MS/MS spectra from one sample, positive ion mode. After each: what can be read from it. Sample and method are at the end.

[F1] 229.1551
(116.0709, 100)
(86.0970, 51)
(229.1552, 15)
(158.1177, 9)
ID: [M+H]+ of C11H20N2O3; a weak lead is H-Ile-Pro-OH, CCC(C)C(N)C(=O)N1CCCC1C(=O)O or something close to it. Class: Carboxylic acids and derivatives. Elutes at 134 s.
Peak assignments: 86.0970 C5H12N+ | 116.0709 C5H10NO2+ | 158.1177 C8H16NO2+ | 229.1552 precursor
Candidates for C11H20N2O3 [M+H]+, with the chance of each: 0.35 H-Ile-Pro-OH, CCC(C)C(N)C(=O)N1CCCC1C(=O)O | 0.14 Leucylproline, CC(C)CC(N)C(=O)N1CCCC1C(=O)O | 0.51 none of these

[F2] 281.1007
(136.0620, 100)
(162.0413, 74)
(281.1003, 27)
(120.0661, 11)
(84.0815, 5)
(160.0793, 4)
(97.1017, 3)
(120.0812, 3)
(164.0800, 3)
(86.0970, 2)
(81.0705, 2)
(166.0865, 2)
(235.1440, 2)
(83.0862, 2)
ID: Tentatively 3-hydroxy-2-(7H-purin-6-ylcarbamoylamino)butanoic acid, CC(O)C(NC(=O)Nc1ncnc2nc[nH]c12)C(=O)O (C10H12N6O4, [M+H]+). Elutes at 140 s.
Peak assignments: 84.0815 C5H10N+ | 120.0661 C4H10NO3+ | 136.0620 C5H6N5+ | 162.0413 C6H4N5O+ | 281.1003 precursor
Candidates for C10H12N6O4 [M+H]+, with the chance of each: 0.64 3-hydroxy-2-(7H-purin-6-ylcarbamoylamino)butanoic acid, CC(O)C(NC(=O)Nc1ncnc2nc[nH]c12)C(=O)O | 0.36 none of these

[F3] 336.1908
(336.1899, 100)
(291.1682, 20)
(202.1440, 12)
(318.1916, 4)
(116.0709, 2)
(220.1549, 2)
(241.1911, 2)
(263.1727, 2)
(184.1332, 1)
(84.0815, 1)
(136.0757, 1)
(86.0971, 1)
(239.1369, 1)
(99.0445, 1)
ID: Likely formula C15H27N3O4 ([M+Na]+, ion C15H27N3NaO4+). This ion alone may not settle the call. Elutes at 134 s.
Peak assignments: 84.0815 C5H10N+ | 86.0971 C5H12N+ | 99.0445 C5H7O2+ | 116.0709 C5H10NO2+ | 136.0757 C8H10NO+ | 184.1332 C10H18NO2+ | 202.1440 C10H20NO3+ | 220.1549 C10H22NO4+ | 239.1369 C10H20N2NaO3+ | 241.1911 C13H25N2O2+ | 263.1727 C13H24N2NaO2+ | 291.1682 C14H24N2NaO3+ | 336.1899 precursor

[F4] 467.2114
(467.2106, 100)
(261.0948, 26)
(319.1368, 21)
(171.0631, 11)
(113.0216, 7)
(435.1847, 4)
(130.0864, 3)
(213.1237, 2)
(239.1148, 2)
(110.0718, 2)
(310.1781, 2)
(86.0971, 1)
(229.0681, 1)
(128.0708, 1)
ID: Tentative composition C18H36NaO12+. Elutes at 145 s.
Peak assignments: 113.0216 C3H6NaO3+ | 171.0631 C6H12NaO4+ | 229.0681 C8H14NaO6+ | 261.0948 C9H18NaO7+ | 319.1368 C12H24NaO8+ | 435.1847 C17H32NaO11+ | 467.2106 precursor

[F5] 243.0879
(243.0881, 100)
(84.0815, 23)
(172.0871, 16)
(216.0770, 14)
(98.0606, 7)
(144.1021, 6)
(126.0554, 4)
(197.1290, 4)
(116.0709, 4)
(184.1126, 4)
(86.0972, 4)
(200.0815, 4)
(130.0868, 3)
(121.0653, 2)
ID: Ion formula C12H11N4O2+; adduct and structure open. Elutes at 149 s.

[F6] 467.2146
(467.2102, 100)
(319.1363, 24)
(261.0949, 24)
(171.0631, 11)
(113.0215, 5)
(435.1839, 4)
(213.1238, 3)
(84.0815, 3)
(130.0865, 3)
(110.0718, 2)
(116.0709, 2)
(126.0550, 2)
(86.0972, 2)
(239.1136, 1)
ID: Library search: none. Formula: undetermined. By mass alone: 116.0709 C5H10NO2+, 86.0972 C5H12N+, 84.0815 C5H10N+. Elutes at 144 s.

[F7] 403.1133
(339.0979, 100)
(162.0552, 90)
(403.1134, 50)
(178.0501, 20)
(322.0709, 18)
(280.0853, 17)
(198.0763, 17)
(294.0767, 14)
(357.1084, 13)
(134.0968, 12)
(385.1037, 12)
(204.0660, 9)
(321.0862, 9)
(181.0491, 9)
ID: Likely formula C19H18N2O8 ([M+H]+, ion C19H19N2O8+). Elutes at 130 s.
Peak assignments: 134.0968 C9H12N+ | 162.0552 C9H8NO2+ | 178.0501 C9H8NO3+ | 181.0491 C9H9O4+ | 198.0763 C9H12NO4+ | 204.0660 C11H10NO3+ | 280.0853 C16H12N2O3+• | 294.0767 C17H12NO4+ | 321.0862 C18H13N2O4+ | 322.0709 C18H12NO5+ | 339.0979 C18H15N2O5+ | 357.1084 C18H17N2O6+ | 385.1037 C19H17N2O7+ | 403.1134 precursor

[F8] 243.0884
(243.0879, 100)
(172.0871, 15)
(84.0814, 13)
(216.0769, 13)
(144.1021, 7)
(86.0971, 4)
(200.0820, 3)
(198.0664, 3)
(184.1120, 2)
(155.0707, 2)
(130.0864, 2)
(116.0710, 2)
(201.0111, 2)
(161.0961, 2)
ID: Tentatively lumichrome, Cc1cc2nc3[nH]c(=O)[nH]c(=O)c3nc2cc1C (C12H10N4O2, [M+H]+). Elutes at 143 s.

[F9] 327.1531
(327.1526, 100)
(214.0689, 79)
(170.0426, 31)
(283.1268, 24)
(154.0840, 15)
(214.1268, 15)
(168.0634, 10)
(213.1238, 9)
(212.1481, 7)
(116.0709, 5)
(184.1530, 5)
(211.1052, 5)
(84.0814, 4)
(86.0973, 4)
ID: Likely formula C13H24N2O6 ([M+Na]+, ion C13H24N2NaO6+). Elutes at 131 s.
Peak assignments: 84.0814 C5H10N+ | 86.0973 C5H12N+ | 116.0709 C5H10NO2+ | 154.0840 C6H13NNaO2+ | 168.0634 C6H11NNaO3+ | 170.0426 C5H9NNaO4+ | 211.1052 C8H16N2NaO3+ | 213.1238 C10H17N2O3+ | 214.0689 C7H13NNaO5+ | 283.1268 C11H20N2NaO5+ | 327.1526 precursor

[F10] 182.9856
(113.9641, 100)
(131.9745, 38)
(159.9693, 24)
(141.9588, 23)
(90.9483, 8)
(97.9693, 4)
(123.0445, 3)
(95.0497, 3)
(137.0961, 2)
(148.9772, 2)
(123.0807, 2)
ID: Reads as inorganic or metal-containing ion. Elutes at 141 s.

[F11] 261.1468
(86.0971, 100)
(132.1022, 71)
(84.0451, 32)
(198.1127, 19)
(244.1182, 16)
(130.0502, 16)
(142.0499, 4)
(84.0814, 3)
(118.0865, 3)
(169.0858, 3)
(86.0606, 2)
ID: [M+H]+ of C11H20N2O5; a weak lead is gamma-Glutamylleucine, CC(C)CC(NC(=O)CCC(N)C(=O)O)C(=O)O or something close to it. Elutes at 131 s.
Peak assignments: 84.0451 C4H6NO+ | 86.0971 C5H12N+ | 130.0502 C5H8NO3+ | 132.1022 C6H14NO2+ | 198.1127 C10H16NO3+ | 244.1182 C11H18NO5+
Candidates for C11H20N2O5 [M+H]+, with the chance of each: 0.38 gamma-Glutamylleucine, CC(C)CC(NC(=O)CCC(N)C(=O)O)C(=O)O | 0.11 gamma-Glu-Ile, CCC(C)C(NC(=O)CCC(N)C(=O)O)C(=O)O | 0.03 2-[[(4S)-4-amino-4-carboxybutanoyl]amino]hexanoic acid, CCCCC(NC(=O)CCC(N)C(=O)O)C(=O)O | 0.48 none of these

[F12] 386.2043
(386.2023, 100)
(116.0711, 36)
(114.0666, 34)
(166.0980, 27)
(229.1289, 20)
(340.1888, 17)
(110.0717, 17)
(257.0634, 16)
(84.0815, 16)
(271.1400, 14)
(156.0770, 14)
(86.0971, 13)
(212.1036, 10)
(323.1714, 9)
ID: Likely formula C16H27N5O6 ([M+H]+, ion C16H28N5O6+). Class: Carboxylic acids and derivatives. Elutes at 139 s.
Peak assignments: 84.0815 C5H10N+ | 86.0971 C5H12N+ | 110.0717 C5H8N3+ | 114.0666 C4H8N3O+ | 116.0711 C5H10NO2+ | 156.0770 C6H10N3O2+ | 166.0980 C8H12N3O+ | 212.1036 C9H14N3O3+ | 229.1289 C9H17N4O3+ | 257.0634 C9H11N3O6+• | 271.1400 C11H19N4O4+ | 323.1714 C15H23N4O4+ | 386.2023 precursor

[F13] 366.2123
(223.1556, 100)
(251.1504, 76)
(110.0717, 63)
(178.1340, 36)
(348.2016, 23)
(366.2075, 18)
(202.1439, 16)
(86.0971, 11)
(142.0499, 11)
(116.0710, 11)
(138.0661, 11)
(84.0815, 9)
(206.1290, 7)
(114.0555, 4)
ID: Tentative composition C17H28N5O4+. This scan alone may not settle the call. Elutes at 143 s.
Peak assignments: 84.0815 C5H10N+ | 86.0971 C5H12N+ | 110.0717 C5H8N3+ | 116.0710 C5H10NO2+ | 138.0661 C6H8N3O+ | 142.0499 C6H8NO3+ | 178.1340 C10H16N3+ | 202.1439 C10H20NO3+ | 206.1290 C11H16N3O+ | 223.1556 C11H19N4O+ | 251.1504 C12H19N4O2+
Candidates for C17H27N5O4 [M+H]+, with the chance of each: 0.21 CC(C)CC(N)C(=O)NC(Cc1cnc[nH]1)C(=O)N1CCCC1C(=O)O | 0.09 CCC(C)C(N)C(=O)NC(Cc1cnc[nH]1)C(=O)N1CCCC1C(=O)O | 0.70 none of these

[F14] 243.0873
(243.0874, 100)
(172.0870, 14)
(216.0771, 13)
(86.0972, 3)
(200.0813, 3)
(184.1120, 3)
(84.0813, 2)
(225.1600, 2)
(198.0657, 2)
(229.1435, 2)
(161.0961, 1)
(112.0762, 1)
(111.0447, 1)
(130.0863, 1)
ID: [M+H]+ of C12H10N4O2; probably lumichrome, Cc1cc2nc3[nH]c(=O)[nH]c(=O)c3nc2cc1C or a near isomer. Class: Pteridines and derivatives. Elutes at 137 s.
Peak assignments: 111.0447 C6H7O2+ | 172.0870 C10H10N3+ | 198.0657 C11H8N3O+ | 200.0813 C11H10N3O+ | 216.0771 C11H10N3O2+ | 243.0874 precursor
Candidates for C12H10N4O2 [M+H]+, with the chance of each: 0.35 lumichrome, Cc1cc2nc3[nH]c(=O)[nH]c(=O)c3nc2cc1C | 0.05 8,9-dimethyl-1H-pyrimido[5,4-c]cinnoline-2,4-dione, Cc1cc2nnc3c(=O)[nH]c(=O)[nH]c3c2cc1C | 0.60 none of these

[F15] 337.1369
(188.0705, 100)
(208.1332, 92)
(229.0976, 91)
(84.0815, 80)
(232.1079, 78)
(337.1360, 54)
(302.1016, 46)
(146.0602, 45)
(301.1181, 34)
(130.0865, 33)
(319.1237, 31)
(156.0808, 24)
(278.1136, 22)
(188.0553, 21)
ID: Reads as metal adduct ion. Elutes at 138 s.

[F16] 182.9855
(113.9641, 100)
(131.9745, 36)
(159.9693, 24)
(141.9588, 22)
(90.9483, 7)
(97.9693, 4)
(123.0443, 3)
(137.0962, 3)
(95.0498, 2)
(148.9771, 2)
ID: Reads as inorganic or metal-containing ion. Elutes at 135 s.

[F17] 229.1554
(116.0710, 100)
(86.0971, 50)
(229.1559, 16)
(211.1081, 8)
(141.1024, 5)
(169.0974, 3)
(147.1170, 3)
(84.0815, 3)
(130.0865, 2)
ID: [M+H]+ of C11H20N2O3; a weak lead is H-Ile-Pro-OH, CCC(C)C(N)C(=O)N1CCCC1C(=O)O or something close to it. Class: Carboxylic acids and derivatives. Elutes at 146 s.
Peak assignments: 86.0971 C5H12N+ | 116.0710 C5H10NO2+ | 141.1024 C7H13N2O+ | 229.1559 precursor
Candidates for C11H20N2O3 [M+H]+, with the chance of each: 0.18 H-Ile-Pro-OH, CCC(C)C(N)C(=O)N1CCCC1C(=O)O | 0.14 Leucylproline, CC(C)CC(N)C(=O)N1CCCC1C(=O)O | 0.68 none of these

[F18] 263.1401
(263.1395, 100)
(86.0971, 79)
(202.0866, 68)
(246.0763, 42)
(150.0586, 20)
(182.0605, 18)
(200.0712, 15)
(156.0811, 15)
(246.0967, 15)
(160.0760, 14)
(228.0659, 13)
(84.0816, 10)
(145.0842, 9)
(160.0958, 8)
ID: Likely formula C14H18N2O3 ([M+H]+, ion C14H19N2O3+). Elutes at 147 s.
Peak assignments: 84.0816 C5H10N+ | 86.0971 C5H12N+ | 156.0811 C11H10N+ | 160.0760 C10H10NO+ | 182.0605 C12H8NO+ | 200.0712 C12H10NO2+ | 202.0866 C12H12NO2+ | 263.1395 precursor

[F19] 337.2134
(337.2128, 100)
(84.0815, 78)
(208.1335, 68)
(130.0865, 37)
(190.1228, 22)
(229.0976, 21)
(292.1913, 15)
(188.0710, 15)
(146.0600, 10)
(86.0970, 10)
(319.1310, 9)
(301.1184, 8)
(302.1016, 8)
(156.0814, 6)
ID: Tentative composition C18H29N2O4+. Elutes at 151 s.
Peak assignments: 84.0815 C5H10N+ | 86.0970 C5H12N+ | 130.0865 C6H12NO2+ | 146.0600 C9H8NO+ | 156.0814 C11H10N+ | 190.1228 C12H16NO+ | 208.1335 C12H18NO2+ | 292.1913 C17H26NO3+ | 337.2128 precursor

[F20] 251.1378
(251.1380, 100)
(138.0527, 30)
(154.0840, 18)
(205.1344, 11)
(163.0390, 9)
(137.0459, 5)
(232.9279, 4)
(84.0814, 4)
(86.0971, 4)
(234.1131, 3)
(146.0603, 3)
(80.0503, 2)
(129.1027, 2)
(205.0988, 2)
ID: Likely formula C11H20N2O3 ([M+Na]+, ion C11H20N2NaO3+). Elutes at 130 s.
Peak assignments: 80.0503 C5H6N+ | 84.0814 C5H10N+ | 86.0971 C5H12N+ | 129.1027 C6H13N2O+ | 138.0527 C5H9NNaO2+ | 146.0603 C9H8NO+ | 154.0840 C6H13NNaO2+ | 251.1380 precursor

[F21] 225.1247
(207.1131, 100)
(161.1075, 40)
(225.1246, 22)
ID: Likely formula C11H16N2O3 ([M+H]+, ion C11H17N2O3+). This scan alone may not settle the call. Elutes at 139 s.
Peak assignments: 161.1075 C10H13N2+ | 207.1131 C11H15N2O2+ | 225.1246 precursor

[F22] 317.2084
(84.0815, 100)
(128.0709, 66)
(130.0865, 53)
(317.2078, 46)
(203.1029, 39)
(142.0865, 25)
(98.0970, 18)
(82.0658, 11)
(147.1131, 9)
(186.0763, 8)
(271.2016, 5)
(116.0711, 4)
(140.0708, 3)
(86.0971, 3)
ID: Likely formula C15H28N2O5 ([M+H]+, ion C15H29N2O5+). Class: Carboxylic acids and derivatives. Elutes at 135 s.
Peak assignments: 82.0658 C5H8N+ | 84.0815 C5H10N+ | 98.0970 C6H12N+ | 128.0709 C6H10NO2+ | 130.0865 C6H12NO2+ | 142.0865 C7H12NO2+ | 147.1131 C6H15N2O2+ | 186.0763 C8H12NO4+ | 203.1029 C8H15N2O4+ | 271.2016 C14H27N2O3+ | 317.2078 precursor

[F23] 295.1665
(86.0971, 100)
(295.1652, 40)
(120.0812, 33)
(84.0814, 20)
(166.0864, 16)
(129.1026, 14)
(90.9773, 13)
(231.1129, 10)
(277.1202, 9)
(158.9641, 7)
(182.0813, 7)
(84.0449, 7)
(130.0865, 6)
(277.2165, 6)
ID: [M+H]+ of C15H22N2O4; a weak lead is H-Leu-Tyr-OH, CC(C)CC(N)C(=O)NC(Cc1ccc(O)cc1)C(=O)O or something close to it. Class: Carboxylic acids and derivatives. Elutes at 140 s.
Peak assignments: 84.0449 C4H6NO+ | 84.0814 C5H10N+ | 86.0971 C5H12N+ | 120.0812 C8H10N+ | 129.1026 C6H13N2O+ | 130.0865 C6H12NO2+ | 166.0864 C9H12NO2+ | 182.0813 C9H12NO3+ | 231.1129 C13H15N2O2+ | 295.1652 precursor
Candidates for C15H22N2O4 [M+H]+, with the chance of each: 0.52 H-Leu-Tyr-OH, CC(C)CC(N)C(=O)NC(Cc1ccc(O)cc1)C(=O)O | 0.11 Ile-Tyr, CCC(C)C(N)C(=O)NC(Cc1ccc(O)cc1)C(=O)O | 0.37 none of these

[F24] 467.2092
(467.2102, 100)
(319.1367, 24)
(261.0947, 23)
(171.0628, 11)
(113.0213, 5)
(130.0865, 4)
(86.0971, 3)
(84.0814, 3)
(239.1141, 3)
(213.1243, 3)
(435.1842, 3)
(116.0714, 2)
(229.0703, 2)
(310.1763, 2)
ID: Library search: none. Formula: undetermined. Mass differences fit CH4O to 435.1842. By mass alone: 116.0714 C5H10NO2+, 86.0971 C5H12N+, 84.0814 C5H10N+. Elutes at 143 s.

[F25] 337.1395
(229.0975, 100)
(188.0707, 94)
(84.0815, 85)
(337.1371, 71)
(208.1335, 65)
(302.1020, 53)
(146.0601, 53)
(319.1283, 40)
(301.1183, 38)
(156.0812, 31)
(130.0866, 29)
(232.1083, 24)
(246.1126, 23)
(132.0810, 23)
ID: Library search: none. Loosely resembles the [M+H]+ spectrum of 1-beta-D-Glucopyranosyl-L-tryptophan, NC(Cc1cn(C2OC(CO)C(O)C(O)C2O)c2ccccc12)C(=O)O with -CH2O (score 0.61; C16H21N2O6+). Ranked ion formulas (unconfirmed): C16H21N2O6+ 0.79. The first would be C16H20N2O6 as [M+H]+. If C16H21N2O6+: fragments: 319.1283 C16H19N2O5+, 302.1020 C16H16NO5+, 301.1183 C16H17N2O4+, 246.1126 C14H16NO3+, 229.0975 C13H13N2O2+, 208.1335 C12H18NO2+, 188.0707 C11H10NO2+, 156.0812 C11H10N+, 146.0601 C9H8NO+, 132.0810 C9H10N+, 130.0866 C6H12NO2+, 84.0815 C5H10N+. Mass differences fit H2O to 319.1283, H2O + NH3 to 302.1020, 2 H2O to 301.1183. Elutes at 140 s.

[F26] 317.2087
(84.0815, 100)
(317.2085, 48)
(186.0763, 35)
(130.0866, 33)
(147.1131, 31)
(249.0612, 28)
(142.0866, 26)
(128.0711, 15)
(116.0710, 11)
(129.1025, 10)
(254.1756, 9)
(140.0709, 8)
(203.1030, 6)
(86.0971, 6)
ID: Likely formula C15H28N2O5 ([M+H]+, ion C15H29N2O5+). Class: Carboxylic acids and derivatives. Elutes at 130 s.
Peak assignments: 84.0815 C5H10N+ | 86.0971 C5H12N+ | 116.0710 C5H10NO2+ | 128.0711 C6H10NO2+ | 129.1025 C6H13N2O+ | 130.0866 C6H12NO2+ | 140.0709 C7H10NO2+ | 142.0866 C7H12NO2+ | 147.1131 C6H15N2O2+ | 186.0763 C8H12NO4+ | 203.1030 C8H15N2O4+ | 254.1756 C14H24NO3+ | 317.2085 precursor
Candidates for C15H28N2O5 [M+H]+, with the chance of each: 0.13 9-[[(5S)-5-amino-5-carboxypentyl]amino]-9-oxononanoic acid, NC(CCCCNC(=O)CCCCCCCC(=O)O)C(=O)O | 0.04 9-[[(1S)-5-amino-1-carboxypentyl]amino]-9-oxononanoic acid, NCCCCC(NC(=O)CCCCCCCC(=O)O)C(=O)O (in silico) | 0.83 none of these

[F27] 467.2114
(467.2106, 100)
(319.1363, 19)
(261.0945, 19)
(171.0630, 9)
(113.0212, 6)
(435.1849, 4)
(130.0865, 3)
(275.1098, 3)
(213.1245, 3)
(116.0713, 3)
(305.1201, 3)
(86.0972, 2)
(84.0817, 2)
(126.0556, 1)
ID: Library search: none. Formula: undetermined. Mass differences fit CH4O to 435.1849. By mass alone: 126.0556 C6H8NO2+, 116.0713 C5H10NO2+, 86.0972 C5H12N+, 84.0817 C5H10N+. Elutes at 140 s.

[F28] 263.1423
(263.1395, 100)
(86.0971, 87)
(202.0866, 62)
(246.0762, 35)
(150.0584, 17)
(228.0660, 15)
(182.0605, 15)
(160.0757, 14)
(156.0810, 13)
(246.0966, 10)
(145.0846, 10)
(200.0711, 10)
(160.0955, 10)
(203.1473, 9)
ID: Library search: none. Formula: undetermined. By mass alone: 86.0971 C5H12N+. Elutes at 149 s.

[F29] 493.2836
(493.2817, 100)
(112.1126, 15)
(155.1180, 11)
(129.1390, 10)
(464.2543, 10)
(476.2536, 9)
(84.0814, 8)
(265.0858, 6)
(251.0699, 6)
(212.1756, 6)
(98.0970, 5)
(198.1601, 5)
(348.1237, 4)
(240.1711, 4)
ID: [M+H]+ of C28H36N4O4; a weak lead is O=C1C2c3cc(ccc3OC2c2ccc(O)cc2)C2CC(O)=NCCCN1CCCCNCCCN2 or something close to it. Class: 2-arylbenzofuran flavonoids. Elutes at 148 s.
Peak assignments: 84.0814 C5H10N+ | 98.0970 C6H12N+ | 112.1126 C7H14N+ | 129.1390 C7H17N2+ | 155.1180 C8H15N2O+ | 198.1601 C10H20N3O+ | 212.1756 C11H22N3O+ | 240.1711 C12H22N3O2+ | 251.0699 C16H11O3+ | 265.0858 C17H13O3+ | 348.1237 C21H18NO4+ | 464.2543 C27H34N3O4+ | 476.2536 C28H34N3O4+ | 493.2817 precursor
Candidates for C28H36N4O4 [M+H]+, with the chance of each: 0.42 O=C1C2c3cc(ccc3OC2c2ccc(O)cc2)C2CC(O)=NCCCN1CCCCNCCCN2 | 0.13 O=C1CC2NCCCNCCCCN(CCCN1)C(=O)C1c3c(cccc32)OC1c1ccc(O)cc1 | 0.06 O=C1CC2NCCCNCCCCN(CCCN1)C(=O)C=Cc1ccc(O)c(c1)Oc1ccc2cc1 | 0.39 none of these

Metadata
Species: Mus musculus
Mass spectrometer: Q Exactive
Study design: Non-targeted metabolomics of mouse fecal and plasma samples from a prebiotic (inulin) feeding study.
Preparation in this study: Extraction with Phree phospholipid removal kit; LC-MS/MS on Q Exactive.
Material: feces
Extract: Phree phospholipid removal kit
Treatment: inulin prebiotic
Dataset: Plasma and Fecal Samples
Keywords: metabolomics, plasma
